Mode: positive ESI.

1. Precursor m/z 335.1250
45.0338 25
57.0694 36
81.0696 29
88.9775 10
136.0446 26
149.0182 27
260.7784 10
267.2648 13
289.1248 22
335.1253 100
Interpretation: By mass alone: 81.0696 C6H9+, 57.0694 C4H9+, 45.0338 C2H5O+.

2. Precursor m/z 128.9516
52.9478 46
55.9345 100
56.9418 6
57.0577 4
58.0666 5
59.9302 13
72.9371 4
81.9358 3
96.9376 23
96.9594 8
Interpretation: Reads as inorganic or metal-containing ion. Confidence 0.80.

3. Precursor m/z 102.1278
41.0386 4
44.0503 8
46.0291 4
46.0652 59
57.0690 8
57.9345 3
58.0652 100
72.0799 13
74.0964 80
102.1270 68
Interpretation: [M+H]+ of C6H15N, probably Triethylamine, CCN(CC)CC. Class: Organonitrogen compounds. Confidence 0.80.
Peak assignments: 102.1270 = C6H16N+ precursor; 74.0964 = C4H12N+ (loss of C2H4); 72.0799 = C4H10N+ (loss of C2H6); 58.0652 = C3H8N+ (loss of C3H8); 57.0690 = C4H9+ (loss of C2H7N); 46.0652 = C2H8N+ (loss of C4H8); 44.0503 = C2H6N+ (loss of C4H10)
Candidates for C6H15N [M+H]+, with the chance of each: Triethylamine, CCN(CC)CC (0.80); other (0.20)

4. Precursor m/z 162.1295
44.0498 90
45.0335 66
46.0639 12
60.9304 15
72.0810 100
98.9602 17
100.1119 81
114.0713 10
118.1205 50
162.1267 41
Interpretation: By mass alone: 100.1119 C6H14N+, 72.0810 C4H10N+, 44.0498 C2H6N+.

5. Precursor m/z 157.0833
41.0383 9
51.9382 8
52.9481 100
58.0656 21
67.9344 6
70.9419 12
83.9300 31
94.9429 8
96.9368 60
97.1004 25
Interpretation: Reads as inorganic or metal-containing ion. Confidence 0.80.

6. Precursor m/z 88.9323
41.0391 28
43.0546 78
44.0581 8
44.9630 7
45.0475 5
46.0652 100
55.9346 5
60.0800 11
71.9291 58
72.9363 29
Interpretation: Reads as iron adduct ion (FeHO2+). Confidence 0.97.

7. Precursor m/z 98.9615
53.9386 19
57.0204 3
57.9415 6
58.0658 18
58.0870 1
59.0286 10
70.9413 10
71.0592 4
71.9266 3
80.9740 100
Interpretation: Reads as inorganic or metal-containing ion. Confidence 0.80.

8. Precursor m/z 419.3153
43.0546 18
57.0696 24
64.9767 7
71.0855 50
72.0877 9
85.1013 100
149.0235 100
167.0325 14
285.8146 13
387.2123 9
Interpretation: Tentative formulas, best first: C26H43O4+, score 0.85. The first would be C26H42O4 as [M+H]+. Assuming C26H43O4+: fragments: 149.0235 C8H5O3+, 85.1013 C6H13+, 71.0855 C5H11+, 57.0696 C4H9+, 43.0546 C3H7+. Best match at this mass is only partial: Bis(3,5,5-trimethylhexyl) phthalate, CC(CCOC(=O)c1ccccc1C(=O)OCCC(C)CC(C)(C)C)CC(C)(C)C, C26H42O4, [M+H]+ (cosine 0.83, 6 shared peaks).

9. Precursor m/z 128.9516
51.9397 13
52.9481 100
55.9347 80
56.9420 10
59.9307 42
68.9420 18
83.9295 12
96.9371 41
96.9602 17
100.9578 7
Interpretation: Reads as inorganic or metal-containing ion. Confidence 0.80.

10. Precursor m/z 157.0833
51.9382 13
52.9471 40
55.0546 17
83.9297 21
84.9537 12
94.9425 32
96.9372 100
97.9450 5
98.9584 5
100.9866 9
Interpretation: Reads as inorganic or metal-containing ion. Confidence 0.80.

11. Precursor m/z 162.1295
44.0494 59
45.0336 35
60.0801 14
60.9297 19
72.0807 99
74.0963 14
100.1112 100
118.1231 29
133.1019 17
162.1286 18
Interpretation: By mass alone: 100.1112 C6H14N+, 74.0963 C4H12N+, 72.0807 C4H10N+, 60.0801 C3H10N+, 44.0494 C2H6N+.

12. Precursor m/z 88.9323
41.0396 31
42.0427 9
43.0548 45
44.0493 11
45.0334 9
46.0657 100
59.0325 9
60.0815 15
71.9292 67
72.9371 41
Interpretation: Reads as iron adduct ion (FeHO2+). Confidence 0.97.

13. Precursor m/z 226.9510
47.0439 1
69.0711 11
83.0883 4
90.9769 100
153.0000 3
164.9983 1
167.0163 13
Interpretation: Reads as salt cluster ion (C3HO4F3Na3+). Confidence 0.97.

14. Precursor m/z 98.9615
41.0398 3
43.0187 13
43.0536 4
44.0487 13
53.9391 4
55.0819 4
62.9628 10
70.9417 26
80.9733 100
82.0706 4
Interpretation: Reads as inorganic or metal-containing ion. Confidence 0.80.

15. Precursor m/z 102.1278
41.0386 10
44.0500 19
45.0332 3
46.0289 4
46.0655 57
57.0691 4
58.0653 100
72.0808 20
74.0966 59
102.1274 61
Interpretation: [M+H]+ of C6H15N, probably Triethylamine, CCN(CC)CC. Class: Organonitrogen compounds. Confidence 0.80.
Peak assignments: 102.1274 = C6H16N+ precursor; 74.0966 = C4H12N+ (loss of C2H4); 72.0808 = C4H10N+ (loss of C2H6); 58.0653 = C3H8N+ (loss of C3H8); 46.0655 = C2H8N+ (loss of C4H8); 44.0500 = C2H6N+ (loss of C4H10); 41.0386 = C3H5+ (loss of C3H11N)
Candidates for C6H15N [M+H]+, with the chance of each: Triethylamine, CCN(CC)CC (0.80); other (0.20)

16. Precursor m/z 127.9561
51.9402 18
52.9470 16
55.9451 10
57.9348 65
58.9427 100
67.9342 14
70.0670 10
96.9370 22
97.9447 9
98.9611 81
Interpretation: Reads as inorganic or metal-containing ion. Confidence 0.80.

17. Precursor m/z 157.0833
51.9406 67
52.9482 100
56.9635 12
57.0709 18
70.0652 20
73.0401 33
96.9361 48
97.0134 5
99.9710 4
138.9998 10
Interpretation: Reads as inorganic or metal-containing ion. Confidence 0.80.

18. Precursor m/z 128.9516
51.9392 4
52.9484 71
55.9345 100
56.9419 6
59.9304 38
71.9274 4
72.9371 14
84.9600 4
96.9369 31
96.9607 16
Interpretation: Reads as inorganic or metal-containing ion. Confidence 0.80.

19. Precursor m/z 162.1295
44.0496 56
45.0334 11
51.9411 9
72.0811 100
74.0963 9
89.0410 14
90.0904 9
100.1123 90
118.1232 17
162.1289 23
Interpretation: By mass alone: 100.1123 C6H14N+, 74.0963 C4H12N+, 72.0811 C4H10N+, 44.0496 C2H6N+.

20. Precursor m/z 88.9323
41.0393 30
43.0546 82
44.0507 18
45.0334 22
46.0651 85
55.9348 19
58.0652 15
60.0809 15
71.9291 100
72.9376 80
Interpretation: Reads as iron adduct ion (FeHO2+). Confidence 0.97.

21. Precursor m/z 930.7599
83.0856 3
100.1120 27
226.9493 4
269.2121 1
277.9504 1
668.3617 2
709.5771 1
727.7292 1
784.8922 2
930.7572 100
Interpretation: By mass alone: 100.1120 C6H14N+, 83.0856 C6H11+.

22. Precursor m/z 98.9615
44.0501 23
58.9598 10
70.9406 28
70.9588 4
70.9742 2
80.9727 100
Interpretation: Reads as inorganic or metal-containing ion. Confidence 0.80.

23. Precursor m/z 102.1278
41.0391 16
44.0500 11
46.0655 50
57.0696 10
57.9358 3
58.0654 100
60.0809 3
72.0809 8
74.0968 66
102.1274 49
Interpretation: [M+H]+ of C6H15N, probably Triethylamine, CCN(CC)CC. Class: Organonitrogen compounds. Confidence 0.80.
Peak assignments: 102.1274 = C6H16N+ precursor; 74.0968 = C4H12N+ (loss of C2H4); 72.0809 = C4H10N+ (loss of C2H6); 58.0654 = C3H8N+ (loss of C3H8); 57.0696 = C4H9+ (loss of C2H7N); 46.0655 = C2H8N+ (loss of C4H8); 44.0500 = C2H6N+ (loss of C4H10); 41.0391 = C3H5+ (loss of C3H11N)
Candidates for C6H15N [M+H]+, with the chance of each: Triethylamine, CCN(CC)CC (0.80); other (0.20)

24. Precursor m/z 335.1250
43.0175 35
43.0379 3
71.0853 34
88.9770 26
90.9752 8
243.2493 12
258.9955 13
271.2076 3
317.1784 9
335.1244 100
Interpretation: By mass alone: 71.0853 C5H11+, 43.0175 C2H3O+.

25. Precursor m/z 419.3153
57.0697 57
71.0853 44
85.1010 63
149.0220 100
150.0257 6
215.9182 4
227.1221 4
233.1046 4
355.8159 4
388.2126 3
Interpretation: Tentative composition C26H43O4+. The call may need more than this one scan. Confidence 0.78.
Peak assignments: 149.0220 = C8H5O3+; 85.1010 = C6H13+; 71.0853 = C5H11+; 57.0697 = C4H9+

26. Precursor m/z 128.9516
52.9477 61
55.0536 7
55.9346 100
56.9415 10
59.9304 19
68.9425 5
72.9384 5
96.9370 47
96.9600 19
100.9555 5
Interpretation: Reads as inorganic or metal-containing ion. Confidence 0.80.

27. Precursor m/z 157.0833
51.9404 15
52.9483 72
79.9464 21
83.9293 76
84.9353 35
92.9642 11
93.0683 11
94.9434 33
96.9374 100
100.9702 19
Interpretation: Reads as inorganic or metal-containing ion. Confidence 0.80.

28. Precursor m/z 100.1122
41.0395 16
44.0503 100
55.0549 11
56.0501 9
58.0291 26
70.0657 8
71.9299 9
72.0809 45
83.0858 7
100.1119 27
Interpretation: Tentative composition C6H14N+. The call may need more than this one scan. Confidence 0.84.
Peak assignments: 100.1119 = C6H14N+ precursor; 83.0858 = C6H11+ (loss of NH3); 72.0809 = C4H10N+ (loss of C2H4); 70.0657 = C4H8N+ (loss of C2H6); 56.0501 = C3H6N+ (loss of C3H8); 55.0549 = C4H7+ (loss of C2H7N); 44.0503 = C2H6N+ (loss of C4H8); 41.0395 = C3H5+ (loss of C3H9N)
Candidates for C6H13N [M+H]+, with the chance of each: CC1CCCCN1 (0.09); Cyclohexylamine, NC1CCCCC1 (0.05); other (0.86)

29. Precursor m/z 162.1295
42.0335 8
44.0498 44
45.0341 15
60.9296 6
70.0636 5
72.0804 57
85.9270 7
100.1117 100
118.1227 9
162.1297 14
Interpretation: By mass alone: 100.1117 C6H14N+, 72.0804 C4H10N+, 44.0498 C2H6N+.

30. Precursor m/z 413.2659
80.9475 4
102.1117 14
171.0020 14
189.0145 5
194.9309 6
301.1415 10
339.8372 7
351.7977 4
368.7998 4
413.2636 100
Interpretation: Ion formula C24H38NaO4+; adduct and structure open.

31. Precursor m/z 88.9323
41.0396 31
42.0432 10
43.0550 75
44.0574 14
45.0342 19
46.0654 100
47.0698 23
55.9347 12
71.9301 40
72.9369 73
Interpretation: Reads as iron adduct ion (FeHO2+). Confidence 0.97.

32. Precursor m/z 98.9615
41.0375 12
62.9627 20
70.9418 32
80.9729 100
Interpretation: Reads as inorganic or metal-containing ion. Confidence 0.80.

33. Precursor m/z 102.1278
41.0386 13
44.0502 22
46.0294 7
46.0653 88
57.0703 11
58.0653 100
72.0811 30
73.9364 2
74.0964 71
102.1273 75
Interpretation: [M+H]+ of C6H15N, probably Triethylamine, CCN(CC)CC. Class: Organonitrogen compounds. Confidence 0.80.
Peak assignments: 102.1273 = C6H16N+ precursor; 74.0964 = C4H12N+ (loss of C2H4); 72.0811 = C4H10N+ (loss of C2H6); 58.0653 = C3H8N+ (loss of C3H8); 57.0703 = C4H9+ (loss of C2H7N); 46.0653 = C2H8N+ (loss of C4H8); 44.0502 = C2H6N+ (loss of C4H10); 41.0386 = C3H5+ (loss of C3H11N)
Candidates for C6H15N [M+H]+, with the chance of each: Triethylamine, CCN(CC)CC (0.80); other (0.20)

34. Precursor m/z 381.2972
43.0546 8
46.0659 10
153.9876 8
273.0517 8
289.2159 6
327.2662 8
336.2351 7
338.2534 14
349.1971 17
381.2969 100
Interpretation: Neutral losses: 3 H2O to 327.2662. By mass alone: 43.0546 C3H7+.

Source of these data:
Species: Homo sapiens
Instrument: 6545 Q-TOF LC/MS
Title: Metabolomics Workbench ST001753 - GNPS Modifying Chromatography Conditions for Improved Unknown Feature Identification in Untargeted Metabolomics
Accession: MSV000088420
